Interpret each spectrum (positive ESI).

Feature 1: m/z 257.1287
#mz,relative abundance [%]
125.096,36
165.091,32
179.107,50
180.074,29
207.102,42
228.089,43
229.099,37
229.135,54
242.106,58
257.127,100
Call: Neutral losses: CO to 229.135. By mass alone: 125.096 C8H13O+. tR 433 s.

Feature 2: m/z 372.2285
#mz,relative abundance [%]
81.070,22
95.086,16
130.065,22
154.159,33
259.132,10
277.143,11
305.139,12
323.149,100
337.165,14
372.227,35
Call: By mass alone: 154.159 C10H20N+, 130.065 C9H8N+, 95.086 C7H11+, 81.070 C6H9+. Commonly read as 130.065 (indole methylene), though other structures fit. tR 449 s.

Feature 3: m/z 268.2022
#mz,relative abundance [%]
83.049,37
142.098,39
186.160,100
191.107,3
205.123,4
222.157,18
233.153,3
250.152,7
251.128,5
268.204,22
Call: Ion formula probably C14H26N3O2+. Estimated probability 0.88. tR 446 s.
Peak formulas, by exact mass: 83.049 C5H7O+; 142.098 C6H12N3O+; 186.160 C9H20N3O+ (C5H6O lost); 268.204 C14H26N3O2+ (precursor)

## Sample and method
Source given for the study: Ocean Environmental Samples
Instrument: Q Exactive
Method: Q Exactive
Dataset: 220420 EcoHABMBARI0421 EnvMetabOrbi
